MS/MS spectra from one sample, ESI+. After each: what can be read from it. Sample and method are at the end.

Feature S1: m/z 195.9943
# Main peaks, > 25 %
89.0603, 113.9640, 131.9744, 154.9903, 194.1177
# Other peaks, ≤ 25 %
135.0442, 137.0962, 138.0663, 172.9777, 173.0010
Unassigned. Eluted at 6.9 min.

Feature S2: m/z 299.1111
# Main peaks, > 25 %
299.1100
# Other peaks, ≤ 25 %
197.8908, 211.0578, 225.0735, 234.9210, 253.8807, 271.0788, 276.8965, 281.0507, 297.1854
Likely Triethyl citrate, CCOC(=O)CC(O)(CC(=O)OCC)C(=O)OCC (C12H20O7, [M+Na]+). Eluted at 7.0 min.

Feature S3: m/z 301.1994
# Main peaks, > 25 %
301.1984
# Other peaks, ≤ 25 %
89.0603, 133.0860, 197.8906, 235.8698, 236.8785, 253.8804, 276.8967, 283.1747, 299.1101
Fragments with one fitting formula: 89.0603 C4H9O2+. Possible markers: 89.0603 (polyethylene glycol unit). Eluted at 7.0 min.

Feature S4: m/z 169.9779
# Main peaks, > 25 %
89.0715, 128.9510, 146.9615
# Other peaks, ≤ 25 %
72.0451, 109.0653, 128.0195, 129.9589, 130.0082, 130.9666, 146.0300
Reads as iron adduct ion (FeC4H6N2O2+). Estimated probability 0.97. Eluted at 7.0 min.

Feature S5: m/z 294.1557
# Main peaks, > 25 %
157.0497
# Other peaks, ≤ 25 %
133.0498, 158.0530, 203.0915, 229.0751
Likely Triethyl citrate, CCOC(=O)CC(O)(CC(=O)OCC)C(=O)OCC (C12H20O7, [M+NH4]+). Class: Carboxylic acids and derivatives. Estimated probability 0.86. Eluted at 7.0 min.
Candidates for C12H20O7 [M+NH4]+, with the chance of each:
0.86 Triethyl citrate, CCOC(=O)CC(O)(CC(=O)OCC)C(=O)OCC
0.14 something else
Fragment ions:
203.0915 C9H15O5+ (loss of C3H9NO2)
157.0497 C7H9O4+
133.0498 C5H9O4+

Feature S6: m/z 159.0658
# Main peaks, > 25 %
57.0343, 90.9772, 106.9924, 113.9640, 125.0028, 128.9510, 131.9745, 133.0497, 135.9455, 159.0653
Ion formula C7H11O4+; adduct and structure open. May be an in-source fragment. Much of the strong signal is not assigned to this ion. Eluted at 7.0 min.

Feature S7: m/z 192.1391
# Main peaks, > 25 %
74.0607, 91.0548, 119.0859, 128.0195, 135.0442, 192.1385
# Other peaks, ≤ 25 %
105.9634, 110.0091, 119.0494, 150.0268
Likely formula C12H17NO ([M+H]+, ion C12H18NO+). Eluted at 7.0 min.

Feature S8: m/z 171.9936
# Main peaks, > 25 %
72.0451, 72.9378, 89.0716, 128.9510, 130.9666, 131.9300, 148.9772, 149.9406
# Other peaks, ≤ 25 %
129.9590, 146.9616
Reads as iron adduct ion (FeC4H8N2O2+). Estimated probability 0.95. Eluted at 7.0 min.

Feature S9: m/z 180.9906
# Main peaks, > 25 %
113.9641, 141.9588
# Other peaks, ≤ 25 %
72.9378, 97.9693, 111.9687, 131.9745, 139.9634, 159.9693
Reads as inorganic or metal-containing ion. Estimated probability 0.80. Eluted at 7.1 min.

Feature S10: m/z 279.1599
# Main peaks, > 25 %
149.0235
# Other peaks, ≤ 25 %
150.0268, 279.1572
Likely formula C16H22O4 ([M+H]+, ion C16H23O4+). Class: Benzene and substituted derivatives. Estimated probability 0.99. Eluted at 7.1 min.
Candidates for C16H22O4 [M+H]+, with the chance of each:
0.30 Dibutyl phthalate, CCCCOC(=O)c1ccccc1C(=O)OCCCC
0.06 Diisobutyl phthalate, CC(C)COC(=O)c1ccccc1C(=O)OCC(C)C
0.64 something else
Fragment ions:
279.1572 C16H23O4+ precursor
149.0235 C8H5O3+

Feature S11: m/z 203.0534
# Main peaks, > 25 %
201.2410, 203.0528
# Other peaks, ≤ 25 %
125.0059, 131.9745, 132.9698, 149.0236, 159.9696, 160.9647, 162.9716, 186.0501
Best ion formula, uncertain: C12H11OS+. Eluted at 7.1 min.

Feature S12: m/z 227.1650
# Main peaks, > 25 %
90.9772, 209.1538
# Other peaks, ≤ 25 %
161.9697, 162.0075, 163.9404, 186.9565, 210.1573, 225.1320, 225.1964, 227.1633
Likely formula C13H22O3 ([M+H]+, ion C13H23O3+). Eluted at 7.2 min.

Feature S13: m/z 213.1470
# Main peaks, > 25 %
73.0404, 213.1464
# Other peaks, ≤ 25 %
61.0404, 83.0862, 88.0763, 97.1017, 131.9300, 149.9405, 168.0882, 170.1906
Ion formula C10H22NaO3+; adduct and structure open. This ion alone may not settle the call. Eluted at 7.2 min.

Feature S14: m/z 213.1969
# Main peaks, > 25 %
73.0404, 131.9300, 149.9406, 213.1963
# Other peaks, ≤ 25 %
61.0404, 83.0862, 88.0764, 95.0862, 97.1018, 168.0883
Likely formula C12H24N2O ([M+H]+, ion C12H25N2O+). Estimated probability 0.77. Eluted at 7.2 min.
Candidates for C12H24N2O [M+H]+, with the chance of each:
0.11 CCCCCCCCC=CCNC(N)=O (in silico)
0.89 something else
Fragment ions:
213.1963 C12H25N2O+ precursor
97.1018 C7H13+
95.0862 C7H11+
88.0764 C4H10NO+
83.0862 C6H11+
73.0404 C2H5N2O+

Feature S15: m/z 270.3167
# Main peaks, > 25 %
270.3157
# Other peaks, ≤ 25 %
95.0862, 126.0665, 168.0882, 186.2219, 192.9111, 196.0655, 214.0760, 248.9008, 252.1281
No annotation. Eluted at 7.3 min.

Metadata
Mass spectrometer: Q Exactive HF-X
This injection: run type: blank; method: positive mode, MS2, Q Exactive HF-X
Project: DOM Interlab-LCMS 2021 - lab 18
